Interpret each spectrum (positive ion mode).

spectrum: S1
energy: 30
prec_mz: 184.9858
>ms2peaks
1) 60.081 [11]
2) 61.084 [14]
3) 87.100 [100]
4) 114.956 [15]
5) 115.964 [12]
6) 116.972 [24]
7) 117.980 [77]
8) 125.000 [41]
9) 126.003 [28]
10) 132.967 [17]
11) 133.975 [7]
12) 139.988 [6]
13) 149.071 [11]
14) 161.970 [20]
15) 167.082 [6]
Formula: undetermined. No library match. The spectrum may be mixed. Elutes at 581 s.

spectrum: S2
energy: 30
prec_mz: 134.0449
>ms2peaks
1) 74.024 [100] C2H4NO2+
2) 88.039 [97] C3H6NO2+
3) 116.034 [13] C4H6NO3+
C4H7NO4, seen as [M+H]+; assigned to Aspartic acid, NC(CC(=O)O)C(=O)O. (p = 0.97). Elutes at 582 s.
Chance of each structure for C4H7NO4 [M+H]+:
- Aspartic acid, NC(CC(=O)O)C(=O)O (97%)
- not listed (3%)

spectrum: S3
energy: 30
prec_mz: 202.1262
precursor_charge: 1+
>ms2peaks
1) 65.006 [7] CH5OS+
2) 72.081 [11] C4H10N+
3) 79.054 [4] C6H7+
4) 81.070 [3] C6H9+
5) 82.065 [5] C5H8N+ from *CCCCC#N
6) 84.081 [4] C5H10N+ from *CCCCC#N
7) 93.070 [16] C7H9+
8) 95.086 [4] C7H11+
9) 96.081 [5] C6H10N+ from *CCCCCC#N
10) 112.112 [8] C7H14N+ from *CCCCCCC#N
11) 113.107 [6]
12) 114.956 [11]
13) 121.102 [7] C9H13+
14) 128.107 [12] C7H14NO+
15) 129.139 [4]
16) 132.967 [10]
17) 138.128 [39] C9H16N+ from *CCCCCCCCC#N
18) 178.960 [13]
19) 184.181 [3]
20) 185.165 [4]
21) 196.970 [3]
22) 202.126 [100] C10H20NOS+ (precursor)
[M+H]+ of C10H19NOS, probably 9-methanesulfinylnonanenitrile, C[S+]([O-])CCCCCCCCC#N. Class: Sulfoxides. (p = 0.72). Elutes at 582 s.
Chance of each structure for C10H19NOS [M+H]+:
- 9-methanesulfinylnonanenitrile, C[S+]([O-])CCCCCCCCC#N (72%)
- not listed (28%)

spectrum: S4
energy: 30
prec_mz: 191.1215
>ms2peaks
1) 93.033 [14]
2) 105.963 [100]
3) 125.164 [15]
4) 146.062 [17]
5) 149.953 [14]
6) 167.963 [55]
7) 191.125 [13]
Reads as inorganic or metal-containing ion. This scan alone may not settle the call. (p = 0.78). Elutes at 583 s.

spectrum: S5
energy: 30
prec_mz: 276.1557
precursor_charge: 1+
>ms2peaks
1) 84.081 [100] C5H10N+
2) 101.107 [7] C5H13N2+
3) 129.102 [24] C6H13N2O+
4) 147.113 [5] C6H15N2O2+
5) 259.129 [14] C11H19N2O5+
6) 276.156 [36] C11H22N3O5+ (precursor)
Tentatively lysylglutamic acid, NCCCCC(N)C(=O)NC(CCC(=O)O)C(=O)O or a related isomer (C11H21N3O5, [M+H]+). Class: Carboxylic acids and derivatives. (p = 0.53). Elutes at 583 s.
Chance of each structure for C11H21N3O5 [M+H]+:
- lysylglutamic acid, NCCCCC(N)C(=O)NC(CCC(=O)O)C(=O)O (53%)
- gamma-Glutamyllysine, NCCCCC(NC(=O)CCC(N)C(=O)O)C(=O)O (3%)
- not listed (44%)

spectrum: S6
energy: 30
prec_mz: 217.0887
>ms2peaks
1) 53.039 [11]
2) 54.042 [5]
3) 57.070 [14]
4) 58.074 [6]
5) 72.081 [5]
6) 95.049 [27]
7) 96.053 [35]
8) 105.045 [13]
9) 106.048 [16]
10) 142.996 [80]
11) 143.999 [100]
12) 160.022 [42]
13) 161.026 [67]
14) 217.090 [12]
Probably not a sample metabolite as such: magnesium adduct ion, MgC4H16N3O4Na+. (p = 0.55). Elutes at 584 s.

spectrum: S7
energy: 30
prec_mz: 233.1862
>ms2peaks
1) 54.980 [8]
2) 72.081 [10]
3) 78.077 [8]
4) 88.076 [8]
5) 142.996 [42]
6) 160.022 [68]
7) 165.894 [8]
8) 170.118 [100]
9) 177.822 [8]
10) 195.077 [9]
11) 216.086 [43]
Best ion formula, uncertain: C11H25N2O3+. Some main peaks are unassigned, so the spectrum may be mixed. The spectrum may be mixed. Elutes at 585 s.

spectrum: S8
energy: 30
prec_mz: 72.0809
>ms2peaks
1) 55.055 [55] C4H7+
2) 57.058 [19]
3) 72.081 [100] C4H10N+ (precursor)
The ion is C4H10N+. May be an in-source fragment. (p = 1.00). Elutes at 585 s.

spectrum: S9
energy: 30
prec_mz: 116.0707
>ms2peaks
1) 70.065 [100] C4H8N+
2) 116.070 [28] C5H10NO2+ (precursor)
The ion is C5H10NO2+. May be an in-source fragment. (p = 1.00). Elutes at 585 s.

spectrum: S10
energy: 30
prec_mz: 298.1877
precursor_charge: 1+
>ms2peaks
1) 136.062 [9] C5H6N5+
2) 166.098 [7] C8H12N3O+
3) 178.098 [7] C9H12N3O+
4) 193.109 [29] C9H13N4O+
5) 239.114 [100] C10H15N4O3+
6) 298.187 [35] C13H24N5O3+ (precursor)
Best ion formula, uncertain: C13H24N5O3+. Class: Carboxylic acids and derivatives. (p = 0.76). Elutes at 585 s.
Chance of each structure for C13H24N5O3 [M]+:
- Diphthamide, C[N+](C)(C)C(CCc1nc(CC(N)C(=O)O)c[nH]1)C(N)=O (26%)
- not listed (74%)

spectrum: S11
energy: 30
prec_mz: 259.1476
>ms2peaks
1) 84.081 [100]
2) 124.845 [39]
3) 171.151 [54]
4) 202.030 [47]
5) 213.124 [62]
Best ion formula, uncertain: C12H23N2O2S+. This scan alone may not settle the call. Elutes at 586 s.

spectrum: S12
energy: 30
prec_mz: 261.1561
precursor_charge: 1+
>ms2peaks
1) 84.081 [34] C5H10N+
2) 87.055 [7] C3H7N2O+
3) 98.984 [5]
4) 109.028 [5] C6H5O2+
5) 129.102 [86] C6H13N2O+
6) 130.086 [15] C6H12NO2+
7) 147.113 [25] C6H15N2O2+
8) 157.097 [12] C7H13N2O2+
9) 184.108 [10] C8H14N3O2+
10) 198.124 [5] C9H16N3O2+
11) 209.092 [32]
12) 226.119 [24] C10H16N3O3+
13) 227.104 [5]
14) 243.145 [8] C10H19N4O3+
15) 244.130 [22] C10H18N3O4+
16) 261.156 [100] C10H21N4O4+ (precursor)
Tentatively Asparaginyl-Lysine, NCCCCC(NC(=O)C(N)CC(N)=O)C(=O)O or a related isomer (C10H20N4O4, [M+H]+). (p = 0.62). Elutes at 587 s.
Chance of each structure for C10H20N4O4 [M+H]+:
- Asparaginyl-Lysine, NCCCCC(NC(=O)C(N)CC(N)=O)C(=O)O (62%)
- not listed (38%)

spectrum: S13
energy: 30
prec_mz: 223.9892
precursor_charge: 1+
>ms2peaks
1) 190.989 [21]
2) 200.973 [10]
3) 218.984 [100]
Reads as metal adduct ion. (p = 0.58). Elutes at 588 s.

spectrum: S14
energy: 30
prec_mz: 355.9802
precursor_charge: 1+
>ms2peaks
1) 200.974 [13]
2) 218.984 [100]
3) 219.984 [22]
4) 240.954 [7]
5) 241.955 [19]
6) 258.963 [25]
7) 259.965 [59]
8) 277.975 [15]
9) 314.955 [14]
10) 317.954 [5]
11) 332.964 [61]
Reads as inorganic or metal-containing ion. (p = 0.80). Elutes at 589 s.

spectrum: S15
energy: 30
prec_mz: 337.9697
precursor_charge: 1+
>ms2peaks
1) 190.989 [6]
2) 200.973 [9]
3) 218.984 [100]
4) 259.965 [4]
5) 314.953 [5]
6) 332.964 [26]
Reads as inorganic or metal-containing ion. (p = 0.80). Elutes at 589 s.

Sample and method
Species: Arabidopsis thaliana
MS platform: Thermo Q Exactive HF hybrid Orbitrap
Sample: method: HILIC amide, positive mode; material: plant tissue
Project: Arabidopsis Nit1 knockout metabolomics
Repository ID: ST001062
